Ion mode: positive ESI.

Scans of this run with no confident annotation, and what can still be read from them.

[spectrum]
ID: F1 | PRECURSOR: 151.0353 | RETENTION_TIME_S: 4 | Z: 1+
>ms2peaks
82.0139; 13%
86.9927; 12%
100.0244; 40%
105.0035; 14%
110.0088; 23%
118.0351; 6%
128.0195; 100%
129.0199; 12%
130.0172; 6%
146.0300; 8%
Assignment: Likely magnesium adduct ion: MgC5H7N2O2+. (p = 0.79)

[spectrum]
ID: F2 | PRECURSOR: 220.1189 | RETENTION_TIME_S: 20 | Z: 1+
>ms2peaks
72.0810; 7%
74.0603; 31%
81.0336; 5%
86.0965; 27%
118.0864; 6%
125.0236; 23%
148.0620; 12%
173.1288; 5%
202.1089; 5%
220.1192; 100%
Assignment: Likely Zeatin, CC(=CCNc1nc[nH]c2ncnc1-2)CO (C10H13N5O, [M+H]+). Likely class: Imidazopyrimidines. (p = 0.82).
Fragment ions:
- m/z 72.0810 C4H10N+ loss of C6H4N4O
- m/z 74.0603 C3H8NO+ loss of C7H6N4
- m/z 81.0336 C5H5O+ loss of C5H9N5
- m/z 148.0620 C6H6N5+ loss of C4H8O
- m/z 202.1089 C10H12N5+ loss of H2O
- m/z 220.1192 C10H14N5O+ (precursor)
Candidates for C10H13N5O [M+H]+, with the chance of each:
- Zeatin, CC(=CCNc1nc[nH]c2ncnc1-2)CO: 0.82
- other: 0.18

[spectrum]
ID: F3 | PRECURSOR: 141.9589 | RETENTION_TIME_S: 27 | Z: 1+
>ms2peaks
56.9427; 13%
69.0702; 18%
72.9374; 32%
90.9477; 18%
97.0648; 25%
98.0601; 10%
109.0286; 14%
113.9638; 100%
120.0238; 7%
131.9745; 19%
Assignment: Likely iron adduct ion: FeC3H4NO2+. (p = 0.97)

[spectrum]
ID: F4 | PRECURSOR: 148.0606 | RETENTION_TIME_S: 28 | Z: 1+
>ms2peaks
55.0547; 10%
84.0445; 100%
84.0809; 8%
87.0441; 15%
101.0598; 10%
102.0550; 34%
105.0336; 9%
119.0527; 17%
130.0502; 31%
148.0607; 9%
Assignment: Likely glutamic acid, NC(CCC(=O)O)C(=O)O (C5H9NO4, [M+H]+). Likely class: Carboxylic acids and derivatives. (p = 0.89).
Fragment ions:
- m/z 55.0547 C4H7+ loss of CH3NO4
- m/z 84.0445 C4H6NO+ loss of CH2O2 + H2O
- m/z 87.0441 C4H7O2+ loss of CH3NO2
- m/z 102.0550 C4H8NO2+ loss of CH2O2
- m/z 130.0502 C5H8NO3+ loss of H2O
- m/z 148.0607 C5H10NO4+ (precursor)
Candidates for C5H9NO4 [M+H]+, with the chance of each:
- glutamic acid, NC(CCC(=O)O)C(=O)O: 0.89
- other: 0.11

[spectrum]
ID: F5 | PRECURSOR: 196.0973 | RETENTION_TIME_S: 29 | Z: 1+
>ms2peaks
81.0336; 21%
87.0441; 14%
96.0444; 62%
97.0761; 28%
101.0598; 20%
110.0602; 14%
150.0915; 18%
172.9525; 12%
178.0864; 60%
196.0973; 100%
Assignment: Ion C10H14NO3+, likely [M+H]+ of C10H13NO3; structure open. (p = 0.72).
Fragment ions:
- m/z 81.0336 C5H5O+ loss of C5H9NO2
- m/z 87.0441 C4H7O2+ loss of C6H7NO
- m/z 96.0444 C5H6NO+ loss of C5H8O2
- m/z 101.0598 C5H9O2+ loss of C5H5NO
- m/z 110.0602 C6H8NO+ loss of C4H6O2
- m/z 150.0915 C9H12NO+ loss of CH2O2
- m/z 178.0864 C10H12NO2+ loss of H2O
- m/z 196.0973 C10H14NO3+ (precursor)

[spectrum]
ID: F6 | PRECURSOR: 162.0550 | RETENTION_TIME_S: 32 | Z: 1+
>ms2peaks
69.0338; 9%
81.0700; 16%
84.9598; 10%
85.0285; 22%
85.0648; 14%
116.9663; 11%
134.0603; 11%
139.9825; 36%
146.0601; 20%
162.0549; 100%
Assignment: Ion C9H8NO2+, likely [M+H]+ of C9H7NO2; structure open.

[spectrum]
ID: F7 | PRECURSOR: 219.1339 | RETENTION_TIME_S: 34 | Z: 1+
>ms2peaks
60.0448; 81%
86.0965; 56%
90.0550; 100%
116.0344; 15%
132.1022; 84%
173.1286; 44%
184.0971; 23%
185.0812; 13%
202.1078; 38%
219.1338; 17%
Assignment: [M+H]+ of C9H18N2O4; a weak lead is Serylleucine, CC(C)CC(NC(=O)C(N)CO)C(=O)O or something close to it. Likely class: Carboxylic acids and derivatives. (p = 0.63).
Fragment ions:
- m/z 60.0448 C2H6NO+ loss of C7H13NO3
- m/z 86.0965 C5H12N+ loss of C4H7NO4
- m/z 90.0550 C3H8NO2+ loss of C6H11NO2
- m/z 116.0344 C4H6NO3+ loss of C5H13NO
- m/z 132.1022 C6H14NO2+ loss of C3H5NO2
- m/z 173.1286 C8H17N2O2+ loss of CH2O2
- m/z 184.0971 C9H14NO3+ loss of H2O + NH3
- m/z 202.1078 C9H16NO4+ loss of NH3
- m/z 219.1338 C9H19N2O4+ (precursor)
Candidates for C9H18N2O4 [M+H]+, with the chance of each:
- Serylleucine, CC(C)CC(NC(=O)C(N)CO)C(=O)O: 0.19
- Ser-Ile, CCC(C)C(NC(=O)C(N)CO)C(=O)O: 0.19
- other: 0.62

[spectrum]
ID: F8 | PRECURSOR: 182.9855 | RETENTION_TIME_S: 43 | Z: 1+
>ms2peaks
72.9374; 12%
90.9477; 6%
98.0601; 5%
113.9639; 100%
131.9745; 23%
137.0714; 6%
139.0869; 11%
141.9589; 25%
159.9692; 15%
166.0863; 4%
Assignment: Reads as inorganic or metal-containing ion. (p = 0.80)

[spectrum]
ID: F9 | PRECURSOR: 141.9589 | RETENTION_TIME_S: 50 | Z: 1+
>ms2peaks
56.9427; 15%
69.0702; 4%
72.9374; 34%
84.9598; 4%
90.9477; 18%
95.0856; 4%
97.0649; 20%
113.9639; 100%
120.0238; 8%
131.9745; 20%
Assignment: Likely iron adduct ion: FeC3H4NO2+. (p = 0.97)

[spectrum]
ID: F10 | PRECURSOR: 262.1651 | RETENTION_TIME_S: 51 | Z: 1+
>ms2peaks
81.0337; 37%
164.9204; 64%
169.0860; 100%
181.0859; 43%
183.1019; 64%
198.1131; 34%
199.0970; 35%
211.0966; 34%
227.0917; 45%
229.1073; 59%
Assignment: Best ion formula, uncertain: C12H24NO5+. This scan alone may not settle the call. (p = 0.81).
Fragment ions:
- m/z 81.0337 C5H5O+ loss of C7H19NO4
- m/z 169.0860 C9H13O3+ loss of C3H11NO2
- m/z 181.0859 C10H13O3+ loss of C2H11NO2
- m/z 183.1019 C10H15O3+ loss of C2H9NO2
- m/z 198.1131 C10H16NO3+ loss of C2H8O2
- m/z 199.0970 C10H15O4+ loss of C2H9NO

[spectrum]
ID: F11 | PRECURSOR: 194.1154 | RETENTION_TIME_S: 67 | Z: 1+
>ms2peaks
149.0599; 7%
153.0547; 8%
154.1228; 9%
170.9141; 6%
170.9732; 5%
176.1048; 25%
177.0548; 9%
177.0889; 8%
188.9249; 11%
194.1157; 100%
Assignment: Ion C9H17NNaO2+, likely [M+Na]+ of C9H17NO2; structure open.

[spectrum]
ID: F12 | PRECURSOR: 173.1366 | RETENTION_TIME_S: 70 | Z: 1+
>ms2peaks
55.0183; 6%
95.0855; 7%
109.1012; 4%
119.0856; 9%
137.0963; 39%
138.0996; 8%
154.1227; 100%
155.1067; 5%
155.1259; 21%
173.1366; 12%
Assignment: Likely gabapentin, NCC1(CC(=O)O)CCCCC1 (C9H17NO2, [M+H]+). Likely class: Carboxylic acids and derivatives. The selected precursor is its M+1 isotope peak. (p = 0.82)

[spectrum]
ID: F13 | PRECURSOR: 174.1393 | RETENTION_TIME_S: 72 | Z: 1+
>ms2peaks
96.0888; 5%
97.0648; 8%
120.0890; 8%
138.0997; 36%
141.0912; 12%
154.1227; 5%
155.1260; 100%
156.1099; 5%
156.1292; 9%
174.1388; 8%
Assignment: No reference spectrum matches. Formula: undetermined.

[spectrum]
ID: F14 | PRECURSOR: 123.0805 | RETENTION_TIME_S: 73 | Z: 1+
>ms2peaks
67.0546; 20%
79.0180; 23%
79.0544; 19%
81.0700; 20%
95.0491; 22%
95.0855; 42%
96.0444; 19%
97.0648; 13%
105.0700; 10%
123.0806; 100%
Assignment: Ion C8H11O+, likely [M+H]+ of C8H10O; structure open. (p = 0.83).
Fragment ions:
- m/z 67.0546 C5H7+ loss of C3H4O
- m/z 79.0180 C5H3O+ loss of C3H8
- m/z 79.0544 C6H7+ loss of C2H4O
- m/z 81.0700 C6H9+ loss of C2H2O
- m/z 95.0491 C6H7O+ loss of C2H4
- m/z 95.0855 C7H11+ loss of CO
- m/z 97.0648 C6H9O+ loss of C2H2
- m/z 105.0700 C8H9+ loss of H2O
- m/z 123.0806 C8H11O+ (precursor)

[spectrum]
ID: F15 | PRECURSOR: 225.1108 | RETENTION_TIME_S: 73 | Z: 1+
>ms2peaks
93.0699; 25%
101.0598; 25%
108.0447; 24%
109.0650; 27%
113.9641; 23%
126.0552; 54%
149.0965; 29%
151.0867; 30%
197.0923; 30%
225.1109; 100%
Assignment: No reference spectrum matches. Formula: undetermined. Low-mass fragments fit 151.0867 C8H11N2O+, 149.0965 C10H13O+, 109.0650 C7H9O+, 101.0598 C5H9O2+, 93.0699 C7H9+.

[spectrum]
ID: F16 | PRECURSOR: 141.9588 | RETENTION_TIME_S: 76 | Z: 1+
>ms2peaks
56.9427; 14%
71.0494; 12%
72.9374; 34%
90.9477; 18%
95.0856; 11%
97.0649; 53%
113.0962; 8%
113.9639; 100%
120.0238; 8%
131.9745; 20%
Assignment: Likely iron adduct ion: FeC3H4NO2+. (p = 0.97)

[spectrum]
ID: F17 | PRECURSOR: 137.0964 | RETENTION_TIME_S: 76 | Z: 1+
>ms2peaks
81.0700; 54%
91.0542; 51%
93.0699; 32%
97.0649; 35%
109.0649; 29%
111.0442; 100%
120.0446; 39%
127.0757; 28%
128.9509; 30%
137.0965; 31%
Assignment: Best ion formula, uncertain: C9H13O+. (p = 0.78).
Fragment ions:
- m/z 81.0700 C6H9+ loss of C3H4O
- m/z 91.0542 C7H7+ loss of C2H6O
- m/z 93.0699 C7H9+ loss of C2H4O
- m/z 97.0649 C6H9O+ loss of C3H4
- m/z 109.0649 C7H9O+ loss of C2H4
- m/z 137.0965 C9H13O+ (precursor)

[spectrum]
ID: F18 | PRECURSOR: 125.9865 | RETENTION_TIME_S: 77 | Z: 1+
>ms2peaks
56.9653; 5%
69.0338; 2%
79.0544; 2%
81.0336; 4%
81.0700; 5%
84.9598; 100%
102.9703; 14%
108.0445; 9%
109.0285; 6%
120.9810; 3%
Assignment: Likely calcium adduct ion: CaC3H4NO2+. (p = 0.65)

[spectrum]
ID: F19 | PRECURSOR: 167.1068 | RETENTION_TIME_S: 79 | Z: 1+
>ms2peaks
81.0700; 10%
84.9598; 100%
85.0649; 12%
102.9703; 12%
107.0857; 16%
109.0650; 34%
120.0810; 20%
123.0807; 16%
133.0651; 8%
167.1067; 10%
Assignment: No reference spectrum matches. Formula: undetermined. Mass differences fit C2H4O2 to 107.0857. Low-mass fragments fit 123.0807 C8H11O+, 120.0810 C8H10N+, 109.0650 C7H9O+, 107.0857 C8H11+, 85.0649 C5H9O+, 81.0700 C6H9+. Commonly read as 120.0810 (phenylalanine immonium), though other structures fit.

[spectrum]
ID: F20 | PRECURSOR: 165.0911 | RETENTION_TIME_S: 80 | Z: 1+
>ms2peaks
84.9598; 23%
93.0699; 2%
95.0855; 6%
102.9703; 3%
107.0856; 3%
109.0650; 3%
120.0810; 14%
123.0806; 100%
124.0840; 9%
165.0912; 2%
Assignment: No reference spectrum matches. Tentative formulas, best first: C10H13O2+ (score 0.73, explains 67%). Under C10H13O2+: peaks explained: 123.0806 C8H11O+, 95.0855 C7H11+. Mass differences fit C2H2O to 123.0806.

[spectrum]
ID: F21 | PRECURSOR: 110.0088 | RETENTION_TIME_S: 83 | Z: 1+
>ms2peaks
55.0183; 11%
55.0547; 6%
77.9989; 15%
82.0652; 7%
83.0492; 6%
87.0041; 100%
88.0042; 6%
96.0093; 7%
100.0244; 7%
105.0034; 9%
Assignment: Likely magnesium adduct ion: MgC3H4NO2+. (p = 0.94)

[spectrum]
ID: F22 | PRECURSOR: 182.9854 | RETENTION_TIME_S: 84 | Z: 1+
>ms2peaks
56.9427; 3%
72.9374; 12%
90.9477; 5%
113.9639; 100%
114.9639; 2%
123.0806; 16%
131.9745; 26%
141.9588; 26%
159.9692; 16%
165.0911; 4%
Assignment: Reads as inorganic or metal-containing ion. (p = 0.80)

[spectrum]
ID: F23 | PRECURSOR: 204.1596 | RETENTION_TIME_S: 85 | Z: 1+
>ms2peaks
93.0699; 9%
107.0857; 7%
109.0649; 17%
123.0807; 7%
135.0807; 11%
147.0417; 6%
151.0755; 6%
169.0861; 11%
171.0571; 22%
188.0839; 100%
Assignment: Best ion formula, uncertain: C10H22NO3+. Much of the strong signal is not assigned to this ion.

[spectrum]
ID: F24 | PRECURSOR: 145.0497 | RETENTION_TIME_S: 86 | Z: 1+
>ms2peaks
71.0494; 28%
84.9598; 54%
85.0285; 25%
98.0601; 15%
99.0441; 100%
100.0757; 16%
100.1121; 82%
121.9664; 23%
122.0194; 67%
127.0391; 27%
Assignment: The ion is C6H9O4+. Much of the strong signal is not assigned to this ion.

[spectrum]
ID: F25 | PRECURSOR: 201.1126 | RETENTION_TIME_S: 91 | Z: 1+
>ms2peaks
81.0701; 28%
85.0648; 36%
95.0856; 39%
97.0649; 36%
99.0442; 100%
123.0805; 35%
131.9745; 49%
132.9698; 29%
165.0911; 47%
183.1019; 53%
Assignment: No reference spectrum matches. Formula: undetermined. Mass differences fit H2O to 183.1019, 2 H2O to 165.0911. Low-mass fragments fit 123.0805 C8H11O+, 99.0442 C5H7O2+, 97.0649 C6H9O+, 95.0856 C7H11+, 85.0648 C5H9O+, 81.0701 C6H9+.

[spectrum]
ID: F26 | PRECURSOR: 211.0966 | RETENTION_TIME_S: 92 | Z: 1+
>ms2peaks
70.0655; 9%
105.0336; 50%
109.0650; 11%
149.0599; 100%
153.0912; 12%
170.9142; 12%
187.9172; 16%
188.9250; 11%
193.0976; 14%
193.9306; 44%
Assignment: [M+H]+ of C11H14O4; a weak lead is 2-(2-Hydroxyethoxy)ethyl benzoate, O=C(OCCOCCO)c1ccccc1 or something close to it. Likely class: Benzene and substituted derivatives. (p = 0.52).
Fragment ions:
- m/z 105.0336 C7H5O+ loss of C4H10O3
- m/z 109.0650 C7H9O+ loss of C4H6O3
- m/z 149.0599 C9H9O2+ loss of C2H6O2
- m/z 153.0912 C9H13O2+ loss of C2H2O2
Candidates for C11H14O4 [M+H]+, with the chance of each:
- 2-(2-Hydroxyethoxy)ethyl benzoate, O=C(OCCOCCO)c1ccccc1: 0.42
- other: 0.58

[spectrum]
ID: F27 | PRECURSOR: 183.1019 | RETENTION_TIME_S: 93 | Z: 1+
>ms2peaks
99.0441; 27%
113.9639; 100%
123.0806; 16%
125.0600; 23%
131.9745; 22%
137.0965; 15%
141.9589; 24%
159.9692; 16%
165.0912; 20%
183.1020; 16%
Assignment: Ion C10H15O3+, likely [M+H]+ of C10H14O3; structure open. Much of the strong signal is not assigned to this ion.

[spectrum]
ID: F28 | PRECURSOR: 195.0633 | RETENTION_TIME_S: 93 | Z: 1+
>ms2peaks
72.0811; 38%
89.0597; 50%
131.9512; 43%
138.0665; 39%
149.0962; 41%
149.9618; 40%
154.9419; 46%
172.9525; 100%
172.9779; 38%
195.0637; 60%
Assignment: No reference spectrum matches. Formula: undetermined. Low-mass fragments fit 138.0665 C6H8N3O+, 89.0597 C4H9O2+. Commonly read as 89.0597 (polyethylene glycol unit), though other structures fit.

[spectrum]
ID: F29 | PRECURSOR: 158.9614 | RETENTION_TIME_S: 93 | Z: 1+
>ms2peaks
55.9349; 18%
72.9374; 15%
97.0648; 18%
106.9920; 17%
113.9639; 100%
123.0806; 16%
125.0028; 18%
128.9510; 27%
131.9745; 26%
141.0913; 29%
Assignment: Reads as inorganic or metal-containing ion. (p = 0.80)

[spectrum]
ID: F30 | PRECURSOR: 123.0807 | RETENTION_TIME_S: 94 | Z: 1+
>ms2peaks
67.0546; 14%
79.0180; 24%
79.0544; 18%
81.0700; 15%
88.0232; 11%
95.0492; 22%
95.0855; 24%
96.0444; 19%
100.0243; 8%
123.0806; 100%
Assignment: Ion C8H11O+, likely [M+H]+ of C8H10O; structure open. (p = 0.83).
Fragment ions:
- m/z 67.0546 C5H7+ loss of C3H4O
- m/z 79.0180 C5H3O+ loss of C3H8
- m/z 79.0544 C6H7+ loss of C2H4O
- m/z 81.0700 C6H9+ loss of C2H2O
- m/z 95.0492 C6H7O+ loss of C2H4
- m/z 95.0855 C7H11+ loss of CO
- m/z 123.0806 C8H11O+ (precursor)
Candidates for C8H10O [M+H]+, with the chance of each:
- 1-Phenylethanol, CC(O)c1ccccc1: 0.12
- 2-Phenylethanol, OCCc1ccccc1: 0.05
- 2-Methylbenzyl alcohol, Cc1ccccc1CO: 0.05
- other: 0.78

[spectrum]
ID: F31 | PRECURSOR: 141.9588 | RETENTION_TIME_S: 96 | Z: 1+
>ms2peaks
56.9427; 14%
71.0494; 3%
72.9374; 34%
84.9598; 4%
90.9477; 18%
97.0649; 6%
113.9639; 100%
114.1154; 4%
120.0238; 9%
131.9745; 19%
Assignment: Reads as inorganic or metal-containing ion. (p = 0.80)

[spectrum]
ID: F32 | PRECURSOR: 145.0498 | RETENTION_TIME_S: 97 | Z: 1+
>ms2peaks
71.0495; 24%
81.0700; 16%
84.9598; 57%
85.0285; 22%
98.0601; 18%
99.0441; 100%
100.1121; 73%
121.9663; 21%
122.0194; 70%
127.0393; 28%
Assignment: The ion is C6H9O4+. Much of the strong signal is not assigned to this ion.

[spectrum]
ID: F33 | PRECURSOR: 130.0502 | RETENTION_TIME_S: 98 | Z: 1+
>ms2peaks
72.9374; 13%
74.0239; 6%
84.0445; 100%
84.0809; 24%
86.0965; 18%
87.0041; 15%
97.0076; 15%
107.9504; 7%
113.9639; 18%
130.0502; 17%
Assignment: Ion C5H8NO3+, likely [M+H]+ of C5H7NO3; structure open.

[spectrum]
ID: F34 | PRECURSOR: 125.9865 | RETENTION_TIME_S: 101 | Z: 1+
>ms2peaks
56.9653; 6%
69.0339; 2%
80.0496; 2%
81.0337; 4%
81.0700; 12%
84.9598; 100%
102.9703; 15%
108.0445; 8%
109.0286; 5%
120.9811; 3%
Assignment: Likely calcium adduct ion: CaC3H4NO2+. (p = 0.65)
